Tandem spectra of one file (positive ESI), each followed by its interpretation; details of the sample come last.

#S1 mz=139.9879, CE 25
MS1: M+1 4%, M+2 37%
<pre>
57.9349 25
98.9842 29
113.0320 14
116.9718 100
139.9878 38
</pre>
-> Reads as inorganic or metal-containing ion. Estimated probability 0.80. tR 25.9 min.

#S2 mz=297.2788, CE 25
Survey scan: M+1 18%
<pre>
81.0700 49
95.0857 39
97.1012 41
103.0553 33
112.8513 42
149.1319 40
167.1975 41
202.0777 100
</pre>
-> Ion formula probably C19H37O2+. tR 26.1 min.

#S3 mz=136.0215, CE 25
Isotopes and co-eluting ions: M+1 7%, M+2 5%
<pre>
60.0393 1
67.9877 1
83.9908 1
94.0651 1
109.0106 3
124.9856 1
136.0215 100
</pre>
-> [M+H]+ of C7H5NS; best candidate, uncertain: Benzothiazole, c1ccc2scnc2c1. Estimated probability 0.56. tR 26.2 min.
Structure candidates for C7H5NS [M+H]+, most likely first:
  Benzothiazole, c1ccc2scnc2c1 (56%)
  Phenyl isothiocyanate, S=C=Nc1ccccc1 (13%)
  none of these (31%)
Assigned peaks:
  136.0215 C7H6NS+ (precursor)
  109.0106 C6H5S+
  83.9908 C3H2NS+

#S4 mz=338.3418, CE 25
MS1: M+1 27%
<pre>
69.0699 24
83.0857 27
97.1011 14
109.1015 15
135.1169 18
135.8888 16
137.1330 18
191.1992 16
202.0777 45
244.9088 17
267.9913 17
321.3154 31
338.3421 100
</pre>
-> Composition C22H44NO+; not identified further. Estimated probability 0.92. tR 26.4 min.
Assigned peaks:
  338.3421 C22H44NO+ (precursor)
  321.3154 C22H41O+
  137.1330 C10H17+
  135.1169 C10H15+
  109.1015 C8H13+
  97.1011 C7H13+
  83.0857 C6H11+
  69.0699 C5H9+

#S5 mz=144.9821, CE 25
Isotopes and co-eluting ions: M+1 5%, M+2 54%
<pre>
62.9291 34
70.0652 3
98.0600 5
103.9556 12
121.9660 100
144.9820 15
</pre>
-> Reads as inorganic or metal-containing ion. Estimated probability 0.80. tR 26.4 min.

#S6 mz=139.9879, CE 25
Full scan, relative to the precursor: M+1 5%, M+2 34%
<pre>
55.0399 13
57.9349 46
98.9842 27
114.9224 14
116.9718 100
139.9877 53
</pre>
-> Reads as inorganic or metal-containing ion. Estimated probability 0.80. tR 26.4 min.

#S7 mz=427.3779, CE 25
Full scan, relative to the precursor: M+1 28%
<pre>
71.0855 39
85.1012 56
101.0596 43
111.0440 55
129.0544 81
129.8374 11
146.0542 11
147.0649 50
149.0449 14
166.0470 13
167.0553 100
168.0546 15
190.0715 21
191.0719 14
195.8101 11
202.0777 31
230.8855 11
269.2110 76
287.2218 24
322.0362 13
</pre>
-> Likely formula C26H50O4 ([M+H]+, ion C26H51O4+). Likely class: Fatty Acyls. Estimated probability 0.97. tR 26.4 min.
Structure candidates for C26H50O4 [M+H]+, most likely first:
  bis(8-methylnonyl) hexanedioate, CC(C)CCCCCCCOC(=O)CCCCC(=O)OCCCCCCCC(C)C (13%)
  didecyl hexanedioate, CCCCCCCCCCOC(=O)CCCCC(=O)OCCCCCCCCCC (5%)
  CC(C)CCCC(C)CCOC(=O)CCCCC(=O)OCCC(C)CCCC(C)C (in silico) (4%)
  bis(5-methyl-2-propan-2-ylhexyl) hexanedioate, CC(C)CCC(COC(=O)CCCCC(=O)OCC(CCC(C)C)C(C)C)C(C)C (4%)
  bis(2-ethyloctyl) hexanedioate, CCCCCCC(CC)COC(=O)CCCCC(=O)OCC(CC)CCCCCC (4%)
  none of these (70%)
Assigned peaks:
  287.2218 C16H31O4+
  269.2110 C16H29O3+
  147.0649 C6H11O4+
  129.0544 C6H9O3+
  111.0440 C6H7O2+
  101.0596 C5H9O2+
  85.1012 C6H13+
  71.0855 C5H11+

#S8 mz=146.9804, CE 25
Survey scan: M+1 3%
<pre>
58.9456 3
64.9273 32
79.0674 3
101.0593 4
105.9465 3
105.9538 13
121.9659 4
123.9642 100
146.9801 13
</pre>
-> Probably not a sample metabolite as such: magnesium adduct ion, MgC2H4N2O2Cl+. Estimated probability 0.69. tR 26.5 min.

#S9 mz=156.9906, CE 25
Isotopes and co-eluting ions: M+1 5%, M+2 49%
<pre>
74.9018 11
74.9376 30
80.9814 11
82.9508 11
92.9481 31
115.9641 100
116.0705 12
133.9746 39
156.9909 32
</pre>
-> Reads as inorganic or metal-containing ion. Estimated probability 0.80. tR 26.6 min.

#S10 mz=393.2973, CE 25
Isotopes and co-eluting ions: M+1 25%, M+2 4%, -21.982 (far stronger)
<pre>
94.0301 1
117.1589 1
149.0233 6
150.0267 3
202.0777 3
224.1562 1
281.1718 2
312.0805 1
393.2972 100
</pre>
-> Ion formula probably C22H42NaO4+. A better scan would help confirm this. tR 26.7 min.

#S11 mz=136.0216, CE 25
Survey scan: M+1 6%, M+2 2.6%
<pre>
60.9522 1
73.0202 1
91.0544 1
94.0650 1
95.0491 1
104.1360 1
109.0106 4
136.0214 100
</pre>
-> Composition C7H6NS+; not identified further. tR 26.9 min.

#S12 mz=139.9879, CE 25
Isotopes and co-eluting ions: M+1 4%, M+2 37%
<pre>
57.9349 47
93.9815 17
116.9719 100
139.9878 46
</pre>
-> Reads as inorganic or metal-containing ion. A better scan would help confirm this. Estimated probability 0.78. tR 26.9 min.

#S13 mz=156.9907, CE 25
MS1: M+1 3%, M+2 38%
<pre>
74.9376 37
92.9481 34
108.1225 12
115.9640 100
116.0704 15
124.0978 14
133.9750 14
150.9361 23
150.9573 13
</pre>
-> Reads as inorganic or metal-containing ion. Estimated probability 0.80. tR 26.9 min.

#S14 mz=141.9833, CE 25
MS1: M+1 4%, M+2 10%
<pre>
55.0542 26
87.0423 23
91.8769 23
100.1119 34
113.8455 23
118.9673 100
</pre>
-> Unknown. tR 27.0 min.

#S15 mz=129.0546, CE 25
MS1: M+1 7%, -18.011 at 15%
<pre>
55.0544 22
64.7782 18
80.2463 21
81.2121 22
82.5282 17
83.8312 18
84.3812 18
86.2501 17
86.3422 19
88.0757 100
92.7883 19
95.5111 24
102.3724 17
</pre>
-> Composition C6H9O3+; not identified further. A better scan would help confirm this. Much of the strong signal is not assigned to this ion. tR 27.0 min.

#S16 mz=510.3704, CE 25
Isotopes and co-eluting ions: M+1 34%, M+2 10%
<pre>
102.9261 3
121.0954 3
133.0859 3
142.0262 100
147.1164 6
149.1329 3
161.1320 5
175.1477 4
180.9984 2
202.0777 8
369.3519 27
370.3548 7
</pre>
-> Likely CC(C)CCCC(C)C1CCC2C3CC=C4CC(OP(=O)(O)OCCN)CCC4(C)C3CCC12C or a close isomer (C29H52NO4P, [M+H]+). Likely class: Steroids and steroid derivatives. Estimated probability 0.77. tR 27.1 min.
Structure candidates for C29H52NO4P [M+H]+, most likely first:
  CC(C)CCCC(C)C1CCC2C3CC=C4CC(OP(=O)(O)OCCN)CCC4(C)C3CCC12C (35%)
  none of these (65%)
Assigned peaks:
  369.3519 C27H45+
  161.1320 C12H17+
  147.1164 C11H15+
  142.0262 C2H9NO4P+

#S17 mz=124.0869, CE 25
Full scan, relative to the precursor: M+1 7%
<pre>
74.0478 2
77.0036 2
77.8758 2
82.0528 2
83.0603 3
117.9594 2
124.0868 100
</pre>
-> Composition C6H10N3+; not identified further. tR 27.2 min.

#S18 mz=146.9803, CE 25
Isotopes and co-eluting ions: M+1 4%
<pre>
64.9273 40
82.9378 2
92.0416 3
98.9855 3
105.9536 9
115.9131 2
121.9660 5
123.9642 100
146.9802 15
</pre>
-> Reads as inorganic or metal-containing ion. Estimated probability 0.80. tR 27.2 min.

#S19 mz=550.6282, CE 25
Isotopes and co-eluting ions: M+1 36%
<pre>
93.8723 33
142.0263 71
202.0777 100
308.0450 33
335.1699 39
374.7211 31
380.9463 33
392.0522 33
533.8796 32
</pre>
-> Ion formula probably C38H80N+. Much of the strong signal is not assigned to this ion. tR 27.2 min.

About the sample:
Organism or sample type: Homo sapiens
MS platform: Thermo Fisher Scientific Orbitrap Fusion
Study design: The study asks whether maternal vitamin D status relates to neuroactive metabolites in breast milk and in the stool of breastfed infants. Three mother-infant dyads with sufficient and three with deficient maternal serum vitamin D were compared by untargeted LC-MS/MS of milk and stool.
Extract: methanol
Clinical group: maternal vitamin D sufficient (25-D >45 ng/mL)
Material: infant stool
Run details: chromatography: Reversed phase; Phenomenex Luna C18 (100 mm x 1 mm, 3-micron, 100 angstrom Pore); sample source: Infant Stool MS Ionization
Dataset: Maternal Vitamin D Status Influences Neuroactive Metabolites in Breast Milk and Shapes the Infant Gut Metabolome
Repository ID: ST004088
